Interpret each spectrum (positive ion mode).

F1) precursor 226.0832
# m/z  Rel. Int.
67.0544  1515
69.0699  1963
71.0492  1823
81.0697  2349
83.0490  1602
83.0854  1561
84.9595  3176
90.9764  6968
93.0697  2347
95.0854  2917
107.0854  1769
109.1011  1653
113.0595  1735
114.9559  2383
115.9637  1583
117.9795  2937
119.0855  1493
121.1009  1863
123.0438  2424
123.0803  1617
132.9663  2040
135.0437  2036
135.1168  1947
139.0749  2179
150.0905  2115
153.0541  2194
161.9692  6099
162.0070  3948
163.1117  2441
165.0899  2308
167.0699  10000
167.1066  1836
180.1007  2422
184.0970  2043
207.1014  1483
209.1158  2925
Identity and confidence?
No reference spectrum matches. Formula: undetermined. Low-mass fragments fit 153.0541 C8H9O3+, 123.0803 C8H11O+, 123.0438 C7H7O2+, 119.0855 C9H11+, 113.0595 C6H9O2+, 107.0854 C8H11+, 95.0854 C7H11+, 93.0697 C7H9+, 83.0854 C6H11+, 83.0490 C5H7O+, 81.0697 C6H9+, 71.0492 C4H7O+, 69.0699 C5H9+, 67.0544 C5H7+. Eluted at 26 s.

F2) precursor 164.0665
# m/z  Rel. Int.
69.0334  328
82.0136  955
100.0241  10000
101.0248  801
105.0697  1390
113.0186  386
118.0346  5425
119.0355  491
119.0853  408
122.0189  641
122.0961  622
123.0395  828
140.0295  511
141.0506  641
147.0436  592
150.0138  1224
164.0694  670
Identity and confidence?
Reads as magnesium adduct ion (MgC6H10N3O+). Confidence 0.65. Eluted at 17 s.

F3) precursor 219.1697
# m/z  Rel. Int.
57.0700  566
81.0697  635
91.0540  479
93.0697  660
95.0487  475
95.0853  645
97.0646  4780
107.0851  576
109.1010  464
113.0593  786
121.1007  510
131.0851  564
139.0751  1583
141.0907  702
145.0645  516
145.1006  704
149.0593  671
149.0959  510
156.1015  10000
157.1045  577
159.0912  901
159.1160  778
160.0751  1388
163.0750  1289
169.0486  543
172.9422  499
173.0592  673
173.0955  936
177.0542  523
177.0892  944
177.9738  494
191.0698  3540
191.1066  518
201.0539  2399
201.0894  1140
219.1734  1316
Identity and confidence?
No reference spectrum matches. Formula: undetermined. Low-mass fragments fit 95.0853 C7H11+, 57.0700 C4H9+. Eluted at 29 s.

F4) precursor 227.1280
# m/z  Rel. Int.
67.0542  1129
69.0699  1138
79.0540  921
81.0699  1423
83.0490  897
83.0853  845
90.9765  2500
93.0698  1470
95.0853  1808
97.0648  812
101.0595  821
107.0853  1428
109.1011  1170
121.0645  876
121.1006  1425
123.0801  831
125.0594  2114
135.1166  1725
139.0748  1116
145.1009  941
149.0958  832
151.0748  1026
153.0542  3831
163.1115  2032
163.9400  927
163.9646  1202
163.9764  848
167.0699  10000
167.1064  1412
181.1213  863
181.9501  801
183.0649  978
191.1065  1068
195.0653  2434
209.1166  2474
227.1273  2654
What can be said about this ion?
C12H19O4+; most likely C12H18O4 as [M+H]+. No structure assigned. Confidence 0.79. Eluted at 22 s.
Peaks: 67.0542 C5H7+; 69.0699 C5H9+; 79.0540 C6H7+; 81.0699 C6H9+; 83.0490 C5H7O+; 83.0853 C6H11+; 93.0698 C7H9+; 95.0853 C7H11+; 97.0648 C6H9O+; 101.0595 C5H9O2+; 107.0853 C8H11+; 109.1011 C8H13+; 121.0645 C8H9O+; 121.1006 C9H13+; 123.0801 C8H11O+; 125.0594 C7H9O2+; 135.1166 C10H15+ (C2H4O4 lost); 139.0748 C8H11O2+ (C4H8O2 lost); 145.1009 C11H13+ (CH6O4 lost); 149.0958 C10H13O+ (C2H6O3 lost); 151.0748 C9H11O2+ (C3H8O2 lost); 153.0542 C8H9O3+ (C4H10O lost); 163.1115 C11H15O+ (CH2O2 + H2O lost); 167.0699 C9H11O3+ (C3H8O lost); 167.1064 C10H15O2+ (C2H4O2 lost); 181.1213 C11H17O2+ (CH2O2 lost); 183.0649 C9H11O4+ (C3H8 lost); 191.1065 C12H15O2+ (2 H2O lost); 209.1166 C12H17O3+ (H2O lost); 227.1273 C12H19O4+ precursor

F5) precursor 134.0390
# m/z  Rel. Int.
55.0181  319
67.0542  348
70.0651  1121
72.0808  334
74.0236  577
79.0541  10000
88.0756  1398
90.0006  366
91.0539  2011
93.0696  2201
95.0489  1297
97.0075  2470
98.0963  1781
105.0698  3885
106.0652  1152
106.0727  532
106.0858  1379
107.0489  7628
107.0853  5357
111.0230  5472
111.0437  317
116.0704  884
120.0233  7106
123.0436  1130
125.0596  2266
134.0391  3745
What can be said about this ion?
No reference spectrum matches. Formula: undetermined. Eluted at 20 s.

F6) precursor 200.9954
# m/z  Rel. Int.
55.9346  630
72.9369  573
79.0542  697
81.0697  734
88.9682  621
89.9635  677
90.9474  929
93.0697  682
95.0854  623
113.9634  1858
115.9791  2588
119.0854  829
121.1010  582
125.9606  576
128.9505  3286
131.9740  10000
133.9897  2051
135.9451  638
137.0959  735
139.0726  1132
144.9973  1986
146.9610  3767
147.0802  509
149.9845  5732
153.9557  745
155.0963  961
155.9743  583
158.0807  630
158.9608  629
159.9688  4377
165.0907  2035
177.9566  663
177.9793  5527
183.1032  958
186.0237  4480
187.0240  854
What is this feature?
Reads as iron adduct ion (FeC5H9N2O3+). Confidence 0.91. Eluted at 20 s.

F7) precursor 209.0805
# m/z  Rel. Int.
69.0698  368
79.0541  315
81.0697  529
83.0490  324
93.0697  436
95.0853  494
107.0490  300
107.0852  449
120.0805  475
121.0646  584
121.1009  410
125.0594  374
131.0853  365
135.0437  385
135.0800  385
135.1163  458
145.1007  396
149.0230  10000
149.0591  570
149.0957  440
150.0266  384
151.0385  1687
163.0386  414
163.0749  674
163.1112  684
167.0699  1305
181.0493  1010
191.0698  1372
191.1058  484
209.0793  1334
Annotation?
The ion is C11H13O4+. A better scan would help confirm this. Confidence 0.98. Eluted at 7 s.
Peaks: 81.0697 C6H9+; 93.0697 C7H9+; 95.0853 C7H11+; 107.0852 C8H11+; 121.0646 C8H9O+ (C3H4O3 lost); 121.1009 C9H13+ (C2O4 lost); 149.0230 C8H5O3+ (C3H8O lost); 149.0591 C9H9O2+ (C2H4O2 lost); 151.0385 C8H7O3+ (C3H6O lost); 163.0386 C9H7O3+ (C2H6O lost); 163.0749 C10H11O2+ (CH2O2 lost); 167.0699 C9H11O3+ (C2H2O lost); 181.0493 C9H9O4+ (C2H4 lost); 191.0698 C11H11O3+ (H2O lost); 209.0793 C11H13O4+ precursor

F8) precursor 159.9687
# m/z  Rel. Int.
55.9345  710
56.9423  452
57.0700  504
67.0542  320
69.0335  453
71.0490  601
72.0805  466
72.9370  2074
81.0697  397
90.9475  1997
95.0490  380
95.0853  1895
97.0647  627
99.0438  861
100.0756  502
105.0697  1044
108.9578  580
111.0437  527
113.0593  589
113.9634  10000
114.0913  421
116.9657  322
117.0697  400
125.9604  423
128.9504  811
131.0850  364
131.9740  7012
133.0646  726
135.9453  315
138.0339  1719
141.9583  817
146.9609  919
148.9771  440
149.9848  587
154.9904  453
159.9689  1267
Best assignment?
Reads as iron adduct ion (FeC3H6NO3+). Confidence 0.97. Eluted at 22 s.

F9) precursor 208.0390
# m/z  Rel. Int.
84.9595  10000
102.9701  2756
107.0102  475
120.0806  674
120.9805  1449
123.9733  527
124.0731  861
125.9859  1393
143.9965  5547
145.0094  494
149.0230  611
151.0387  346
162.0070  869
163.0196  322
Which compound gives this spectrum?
Reads as calcium adduct ion (CaC7H10N3O2+). Confidence 0.80. Eluted at 16 s.

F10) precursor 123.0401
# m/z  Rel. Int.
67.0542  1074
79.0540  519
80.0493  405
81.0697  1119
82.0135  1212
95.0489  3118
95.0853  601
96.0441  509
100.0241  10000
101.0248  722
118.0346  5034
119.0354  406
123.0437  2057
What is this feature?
Reads as magnesium adduct ion (MgC4H7N2O+). Confidence 0.92. Eluted at 15 s.

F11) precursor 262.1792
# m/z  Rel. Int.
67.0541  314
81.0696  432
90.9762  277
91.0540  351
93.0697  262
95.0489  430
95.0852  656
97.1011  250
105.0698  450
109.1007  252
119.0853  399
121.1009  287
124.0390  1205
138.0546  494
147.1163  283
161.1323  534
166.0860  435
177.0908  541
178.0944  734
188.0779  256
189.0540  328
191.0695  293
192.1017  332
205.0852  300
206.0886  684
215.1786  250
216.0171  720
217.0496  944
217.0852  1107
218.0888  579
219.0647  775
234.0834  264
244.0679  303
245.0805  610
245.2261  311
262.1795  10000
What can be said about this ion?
Tentative composition C16H24NO2+. Eluted at 21 s.

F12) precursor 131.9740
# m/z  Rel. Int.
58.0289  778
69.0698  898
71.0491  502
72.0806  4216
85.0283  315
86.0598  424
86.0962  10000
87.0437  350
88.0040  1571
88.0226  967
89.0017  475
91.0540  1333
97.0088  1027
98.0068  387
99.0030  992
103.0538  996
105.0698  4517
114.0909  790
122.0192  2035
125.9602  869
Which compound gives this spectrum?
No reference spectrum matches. Formula: undetermined. Eluted at 29 s.

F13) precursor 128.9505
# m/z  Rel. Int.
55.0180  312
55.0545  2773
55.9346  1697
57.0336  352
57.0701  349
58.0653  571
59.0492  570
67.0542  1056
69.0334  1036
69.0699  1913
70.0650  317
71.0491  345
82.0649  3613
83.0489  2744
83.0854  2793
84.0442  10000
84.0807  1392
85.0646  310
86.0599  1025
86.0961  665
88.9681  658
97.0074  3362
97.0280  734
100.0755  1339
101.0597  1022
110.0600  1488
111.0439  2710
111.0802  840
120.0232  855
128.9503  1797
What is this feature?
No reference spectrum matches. Formula: undetermined. Eluted at 24 s.

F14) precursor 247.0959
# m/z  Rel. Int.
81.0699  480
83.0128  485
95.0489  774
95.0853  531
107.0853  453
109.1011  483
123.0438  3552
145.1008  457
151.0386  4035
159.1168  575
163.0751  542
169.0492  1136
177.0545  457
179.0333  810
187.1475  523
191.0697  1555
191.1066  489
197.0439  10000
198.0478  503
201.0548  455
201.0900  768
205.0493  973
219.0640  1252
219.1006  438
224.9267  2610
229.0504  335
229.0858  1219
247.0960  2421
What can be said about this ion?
C14H15O4+; most likely C14H14O4 as [M+H]+. No structure assigned. Confidence 0.86. Eluted at 27 s.
Candidates for C14H14O4 [M+H]+, with the chance of each: CC=CC=CC(=O)C1=C(C)C(=O)C(O)=C(C)C1=O (50%); CC=CC=CC(=O)c1cc(C=O)c(OC)cc1O (6%); CC=CC=CC(=O)CC1=CC(=O)C(C)=C(O)C1=O (6%); not listed (38%)
Peaks: 81.0699 C6H9+; 83.0128 C4H3O2+; 95.0489 C6H7O+; 95.0853 C7H11+; 107.0853 C8H11+; 123.0438 C7H7O2+; 145.1008 C11H13+; 151.0386 C8H7O3+ (C6H8O lost); 159.1168 C12H15+ (C2O4 lost); 163.0751 C10H11O2+ (C4H4O2 lost); 169.0492 C8H9O4+ (C6H6 lost); 177.0545 C10H9O3+ (C4H6O lost); 179.0333 C9H7O4+ (C5H8 lost); 191.0697 C11H11O3+ (C3H4O lost); 191.1066 C12H15O2+ (C2O2 lost); 201.0548 C12H9O3+ (C2H6O lost); 201.0900 C13H13O2+ (CH2O2 lost); 205.0493 C11H9O4+ (C3H6 lost); 219.0640 C12H11O4+ (C2H4 lost); 219.1006 C13H15O3+ (CO lost); 229.0858 C14H13O3+ (H2O lost); 247.0960 C14H15O4+ precursor

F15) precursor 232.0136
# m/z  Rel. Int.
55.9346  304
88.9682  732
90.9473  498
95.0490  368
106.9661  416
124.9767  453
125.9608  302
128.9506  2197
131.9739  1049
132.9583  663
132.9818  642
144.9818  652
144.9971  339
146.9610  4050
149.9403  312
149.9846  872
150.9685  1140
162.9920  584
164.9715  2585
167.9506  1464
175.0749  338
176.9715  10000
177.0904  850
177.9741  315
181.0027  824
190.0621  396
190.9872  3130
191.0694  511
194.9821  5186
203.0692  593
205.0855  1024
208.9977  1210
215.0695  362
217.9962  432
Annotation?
Likely inorganic or metal-containing ion. Confidence 0.80. Eluted at 20 s.

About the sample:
Mass spectrometer: Q Exactive
Method: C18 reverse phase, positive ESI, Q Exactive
Run type: standard
Material: altertoxin II
Extract: ethyl acetate
Data set: Chemical and Genetic Fungal Diversity
